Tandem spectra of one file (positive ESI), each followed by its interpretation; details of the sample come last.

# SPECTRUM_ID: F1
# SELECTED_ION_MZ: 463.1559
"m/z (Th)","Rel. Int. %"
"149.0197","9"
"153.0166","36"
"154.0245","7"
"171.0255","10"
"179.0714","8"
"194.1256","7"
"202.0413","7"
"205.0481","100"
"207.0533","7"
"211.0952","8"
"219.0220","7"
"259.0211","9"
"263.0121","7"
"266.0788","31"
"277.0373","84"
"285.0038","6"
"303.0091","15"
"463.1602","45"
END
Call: Ion formula probably C21H28NaO10+. A better scan would help confirm this. RT 2.2 min.

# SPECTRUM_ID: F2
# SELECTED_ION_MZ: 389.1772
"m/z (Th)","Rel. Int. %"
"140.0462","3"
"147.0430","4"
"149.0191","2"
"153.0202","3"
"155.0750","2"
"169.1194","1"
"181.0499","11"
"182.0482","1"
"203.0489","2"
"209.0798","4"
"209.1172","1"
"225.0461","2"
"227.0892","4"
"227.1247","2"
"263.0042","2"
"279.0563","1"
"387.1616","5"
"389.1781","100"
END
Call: Neutral losses: C6H10O5 to 227.1247. RT 2.2 min.

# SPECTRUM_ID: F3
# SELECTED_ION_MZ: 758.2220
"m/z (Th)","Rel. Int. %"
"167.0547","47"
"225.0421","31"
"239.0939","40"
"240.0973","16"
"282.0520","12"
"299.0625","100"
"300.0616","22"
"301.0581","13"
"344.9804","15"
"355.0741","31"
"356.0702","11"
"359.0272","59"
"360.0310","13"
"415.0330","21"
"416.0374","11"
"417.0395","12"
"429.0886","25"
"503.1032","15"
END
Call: Reads as siloxane background ion. Confidence 0.95. RT 1.2 min.

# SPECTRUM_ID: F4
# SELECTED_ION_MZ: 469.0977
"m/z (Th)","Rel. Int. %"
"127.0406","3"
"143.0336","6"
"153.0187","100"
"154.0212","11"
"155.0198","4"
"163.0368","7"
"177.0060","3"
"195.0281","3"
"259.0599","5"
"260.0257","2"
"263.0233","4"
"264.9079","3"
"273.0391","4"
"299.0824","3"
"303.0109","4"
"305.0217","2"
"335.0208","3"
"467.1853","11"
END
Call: C20H21O13+; most likely C20H20O13 as [M+H]+. No structure assigned. Confidence 0.74. RT 1.3 min.
Peak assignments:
  273.0391 C14H9O6+
  259.0599 C14H11O5+
  153.0187 C7H5O4+
  143.0336 C6H7O4+

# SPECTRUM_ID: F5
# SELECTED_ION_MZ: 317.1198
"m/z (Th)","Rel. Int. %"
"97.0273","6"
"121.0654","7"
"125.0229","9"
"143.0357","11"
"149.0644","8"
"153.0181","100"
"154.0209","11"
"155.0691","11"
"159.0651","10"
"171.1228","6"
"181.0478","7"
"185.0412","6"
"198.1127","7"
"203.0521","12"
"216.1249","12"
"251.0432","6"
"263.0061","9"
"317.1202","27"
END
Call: Ion formula probably C12H22NaO8+. This spectrum alone may not be enough to confirm it. Confidence 0.68. RT 1.5 min.
Peak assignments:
  317.1202 C12H22NaO8+ (precursor)
  203.0521 C6H12NaO6+
  185.0412 C6H10NaO5+
  181.0478 C7H10NaO4+
  159.0651 C7H11O4+
  153.0181 C7H5O4+
  125.0229 C6H5O3+
  121.0654 C8H9O+

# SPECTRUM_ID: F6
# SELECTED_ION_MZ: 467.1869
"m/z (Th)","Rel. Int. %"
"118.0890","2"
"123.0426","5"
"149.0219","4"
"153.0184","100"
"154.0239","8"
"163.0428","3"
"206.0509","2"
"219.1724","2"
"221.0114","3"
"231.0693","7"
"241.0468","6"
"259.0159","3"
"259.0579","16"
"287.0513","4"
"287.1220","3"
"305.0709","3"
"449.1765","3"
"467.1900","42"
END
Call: Ion formula probably C21H32NaO10+. Confidence 0.66. RT 1.8 min.
Peak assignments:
  467.1900 C21H32NaO10+ (precursor)
  259.0579 C12H12NaO5+
  153.0184 C7H5O4+
  123.0426 C5H8NaO2+

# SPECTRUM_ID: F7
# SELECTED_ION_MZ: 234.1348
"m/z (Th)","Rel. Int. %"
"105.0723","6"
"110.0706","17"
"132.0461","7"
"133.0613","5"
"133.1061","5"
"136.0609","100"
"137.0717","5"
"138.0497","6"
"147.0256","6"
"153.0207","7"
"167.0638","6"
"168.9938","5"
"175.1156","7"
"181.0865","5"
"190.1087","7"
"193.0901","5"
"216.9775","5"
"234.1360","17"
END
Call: Small ions: 110.0706 C5H8N3+. Often a marker: 110.0706 (histidine immonium); isomers are possible. Tentative formulas, best first: C11H16N5O+ 0.10. RT 1.5 min.

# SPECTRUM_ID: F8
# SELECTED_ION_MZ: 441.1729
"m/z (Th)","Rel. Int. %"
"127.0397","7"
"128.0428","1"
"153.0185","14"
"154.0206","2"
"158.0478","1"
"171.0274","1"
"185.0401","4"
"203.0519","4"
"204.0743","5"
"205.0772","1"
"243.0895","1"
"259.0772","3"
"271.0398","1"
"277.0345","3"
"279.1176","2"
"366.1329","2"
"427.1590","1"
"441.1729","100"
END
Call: Small ions: 127.0397 C6H7O3+. RT 2.4 min.

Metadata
Organism or sample type: Acer (maple)
Acquired on: maXis
Material: maple leaves
Method: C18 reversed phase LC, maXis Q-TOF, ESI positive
Extract: dichloromethane-methanol (2:1)
Project: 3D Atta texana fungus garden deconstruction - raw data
